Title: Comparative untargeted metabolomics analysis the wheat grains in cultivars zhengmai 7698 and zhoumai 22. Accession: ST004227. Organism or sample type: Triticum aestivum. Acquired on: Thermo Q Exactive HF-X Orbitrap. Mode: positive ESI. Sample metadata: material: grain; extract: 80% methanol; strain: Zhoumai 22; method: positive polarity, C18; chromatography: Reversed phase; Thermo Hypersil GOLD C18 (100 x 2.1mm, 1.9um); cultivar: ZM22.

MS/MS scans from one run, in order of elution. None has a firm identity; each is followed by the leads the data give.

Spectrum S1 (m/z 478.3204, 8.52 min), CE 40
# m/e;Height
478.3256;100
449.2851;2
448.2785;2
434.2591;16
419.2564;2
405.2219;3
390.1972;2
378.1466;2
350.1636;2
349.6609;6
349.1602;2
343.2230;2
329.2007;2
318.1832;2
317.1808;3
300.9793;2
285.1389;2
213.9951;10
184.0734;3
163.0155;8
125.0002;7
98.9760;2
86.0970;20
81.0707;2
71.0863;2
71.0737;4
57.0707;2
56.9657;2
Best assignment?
Tentatively CCN=C1C=CC(=C(c2ccc(N(CC)CC)cc2)c2ccc(N(CC)CC)cc2)c2ccccc21 (C33H39N3, [M+H]+).

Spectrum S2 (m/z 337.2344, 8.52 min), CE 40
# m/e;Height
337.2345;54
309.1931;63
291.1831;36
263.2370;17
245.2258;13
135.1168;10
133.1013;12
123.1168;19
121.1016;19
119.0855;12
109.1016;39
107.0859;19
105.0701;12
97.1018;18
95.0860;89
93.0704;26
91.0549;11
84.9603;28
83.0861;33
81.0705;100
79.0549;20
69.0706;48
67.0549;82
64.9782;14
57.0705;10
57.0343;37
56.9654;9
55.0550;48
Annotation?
Best ion formula, uncertain: C18H34NaO4+. (p = 0.53) The spectrum may be mixed.
Annotated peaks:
- 55.0550: C4H7+
- 57.0343: C3H5O+
- 57.0705: C4H9+
- 67.0549: C5H7+
- 69.0706: C5H9+
- 79.0549: C6H7+
- 81.0705: C6H9+
- 83.0861: C6H11+
- 91.0549: C7H7+
- 93.0704: C7H9+
- 95.0860: C7H11+
- 97.1018: C7H13+
- 105.0701: C8H9+
- 107.0859: C8H11+
- 109.1016: C8H13+
- 119.0855: C9H11+
- 121.1016: C9H13+
- 123.1168: C9H15+
- 133.1013: C10H13+
- 135.1168: C10H15+
- 263.2370: C18H31O+
- 337.2345: C18H34NaO4+ precursor

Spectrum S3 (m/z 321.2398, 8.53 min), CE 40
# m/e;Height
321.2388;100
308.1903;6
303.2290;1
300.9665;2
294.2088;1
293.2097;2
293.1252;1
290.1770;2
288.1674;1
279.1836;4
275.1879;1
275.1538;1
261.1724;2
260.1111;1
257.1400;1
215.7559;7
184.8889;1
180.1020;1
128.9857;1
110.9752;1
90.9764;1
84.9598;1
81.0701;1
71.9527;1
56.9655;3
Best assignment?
Mass differences fit H2O to 303.2290, C2H4 to 293.2097. Low-mass fragments fit 81.0701 C6H9+. No formula scored well. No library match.

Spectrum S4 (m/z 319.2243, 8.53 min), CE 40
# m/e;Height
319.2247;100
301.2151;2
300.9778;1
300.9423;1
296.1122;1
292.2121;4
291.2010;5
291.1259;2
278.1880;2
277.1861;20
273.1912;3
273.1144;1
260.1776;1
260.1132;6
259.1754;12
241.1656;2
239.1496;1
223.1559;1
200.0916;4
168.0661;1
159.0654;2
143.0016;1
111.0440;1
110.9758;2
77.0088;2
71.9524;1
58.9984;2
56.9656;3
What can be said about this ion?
Ion formula C18H32NaO3+; adduct and structure open. May be an in-source fragment.

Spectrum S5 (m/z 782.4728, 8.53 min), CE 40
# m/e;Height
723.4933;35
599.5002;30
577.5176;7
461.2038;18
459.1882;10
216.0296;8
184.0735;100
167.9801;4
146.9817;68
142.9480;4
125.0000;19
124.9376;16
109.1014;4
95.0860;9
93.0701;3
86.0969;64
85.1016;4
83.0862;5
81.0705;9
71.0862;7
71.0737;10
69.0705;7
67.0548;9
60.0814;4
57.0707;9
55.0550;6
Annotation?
Low-mass fragments fit 95.0860 C7H11+, 86.0969 C5H12N+, 81.0705 C6H9+, 71.0862 C5H11+, 69.0705 C5H9+, 67.0548 C5H7+, 57.0707 C4H9+, 55.0550 C4H7+. No formula scored well. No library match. The spectrum may be mixed.

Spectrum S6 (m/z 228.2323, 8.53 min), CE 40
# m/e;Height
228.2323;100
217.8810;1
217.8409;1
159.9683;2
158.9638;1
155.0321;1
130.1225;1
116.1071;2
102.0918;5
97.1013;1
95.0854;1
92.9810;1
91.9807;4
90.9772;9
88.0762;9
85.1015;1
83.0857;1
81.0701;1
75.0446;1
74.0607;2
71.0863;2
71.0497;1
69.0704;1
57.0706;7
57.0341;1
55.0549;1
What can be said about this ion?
Ion formula C14H30NO+; adduct and structure open. (p = 1.00).
Annotated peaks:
- 55.0549: C4H7+
- 57.0341: C3H5O+
- 57.0706: C4H9+
- 69.0704: C5H9+
- 71.0497: C4H7O+
- 71.0863: C5H11+
- 74.0607: C3H8NO+
- 81.0701: C6H9+
- 83.0857: C6H11+
- 85.1015: C6H13+
- 88.0762: C4H10NO+
- 95.0854: C7H11+
- 97.1013: C7H13+
- 102.0918: C5H12NO+
- 116.1071: C6H14NO+
- 130.1225: C7H16NO+
- 228.2323: C14H30NO+ precursor

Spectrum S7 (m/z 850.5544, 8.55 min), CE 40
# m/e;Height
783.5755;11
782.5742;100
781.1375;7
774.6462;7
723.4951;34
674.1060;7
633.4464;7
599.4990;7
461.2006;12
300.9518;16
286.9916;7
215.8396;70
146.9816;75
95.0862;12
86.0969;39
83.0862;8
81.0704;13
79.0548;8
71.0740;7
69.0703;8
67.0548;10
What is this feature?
Low-mass fragments fit 95.0862 C7H11+, 86.0969 C5H12N+, 83.0862 C6H11+, 81.0704 C6H9+, 79.0548 C6H7+, 69.0703 C5H9+, 67.0548 C5H7+. No formula scored well. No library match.

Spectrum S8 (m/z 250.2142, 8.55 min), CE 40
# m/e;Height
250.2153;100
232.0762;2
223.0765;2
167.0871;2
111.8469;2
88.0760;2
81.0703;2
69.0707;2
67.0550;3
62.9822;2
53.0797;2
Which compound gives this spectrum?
Ion formula C14H29NNaO+; adduct and structure open. This ion alone may not settle the call.

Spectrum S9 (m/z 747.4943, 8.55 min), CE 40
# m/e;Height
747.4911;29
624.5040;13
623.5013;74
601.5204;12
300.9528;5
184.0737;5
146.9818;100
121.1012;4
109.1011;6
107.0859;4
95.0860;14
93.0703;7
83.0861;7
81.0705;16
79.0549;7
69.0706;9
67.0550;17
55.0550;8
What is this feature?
Low-mass fragments fit 109.1011 C8H13+, 95.0860 C7H11+, 93.0703 C7H9+, 83.0861 C6H11+, 81.0705 C6H9+, 79.0549 C6H7+, 69.0706 C5H9+, 67.0550 C5H7+, 55.0550 C4H7+. Tentative formulas, best first: C41H73NaO8P+ (95% of fragment height). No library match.

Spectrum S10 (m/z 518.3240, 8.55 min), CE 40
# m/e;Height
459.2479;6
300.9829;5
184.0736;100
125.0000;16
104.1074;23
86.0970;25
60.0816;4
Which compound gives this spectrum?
Likely formula C26H48NO7P ([M+H]+, ion C26H49NO7P+). Likely class: Glycerophospholipids. (p = 0.88).
Annotated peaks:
- 60.0816: C3H10N+
- 86.0970: C5H12N+
- 104.1074: C5H14NO+
- 125.0000: C2H6O4P+
- 184.0736: C5H15NO4P+

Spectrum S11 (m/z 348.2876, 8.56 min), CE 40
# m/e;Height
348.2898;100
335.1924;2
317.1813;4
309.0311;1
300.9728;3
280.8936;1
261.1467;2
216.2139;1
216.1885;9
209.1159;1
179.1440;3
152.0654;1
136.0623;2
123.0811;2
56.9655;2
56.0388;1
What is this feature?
Low-mass fragments fit 136.0623 C5H6N5+, 123.0811 C8H11O+. No formula scored well. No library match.

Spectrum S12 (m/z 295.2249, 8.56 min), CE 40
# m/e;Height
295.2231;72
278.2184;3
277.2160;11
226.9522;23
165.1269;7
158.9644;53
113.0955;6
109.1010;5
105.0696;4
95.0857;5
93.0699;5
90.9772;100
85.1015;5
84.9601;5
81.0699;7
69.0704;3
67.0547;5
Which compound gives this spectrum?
Low-mass fragments fit 81.0699 C6H9+. No formula scored well. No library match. The spectrum may be mixed.

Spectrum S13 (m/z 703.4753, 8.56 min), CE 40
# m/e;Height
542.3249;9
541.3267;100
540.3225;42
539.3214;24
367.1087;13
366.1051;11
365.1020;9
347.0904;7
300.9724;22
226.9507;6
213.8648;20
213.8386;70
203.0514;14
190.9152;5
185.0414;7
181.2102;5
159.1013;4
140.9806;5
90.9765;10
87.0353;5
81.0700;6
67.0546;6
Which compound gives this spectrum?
Low-mass fragments fit 81.0700 C6H9+, 67.0546 C5H7+. No formula scored well. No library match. The spectrum may be mixed.

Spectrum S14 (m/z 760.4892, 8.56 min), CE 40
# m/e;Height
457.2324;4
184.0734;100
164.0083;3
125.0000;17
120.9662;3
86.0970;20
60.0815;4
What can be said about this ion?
Best ion formula, uncertain: C41H72NNaO8P+. Likely class: Glycerophospholipids. This scan alone may not settle the call. (p = 0.85) The spectrum may be mixed.
Annotated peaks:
- 86.0970: C5H12N+
- 457.2324: C21H39NaO7P+

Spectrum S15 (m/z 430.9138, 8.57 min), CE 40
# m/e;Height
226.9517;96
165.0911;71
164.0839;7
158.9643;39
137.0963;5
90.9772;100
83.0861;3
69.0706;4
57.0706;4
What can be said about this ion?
Reads as salt cluster ion (C6O6F9Na4+). (p = 0.85)
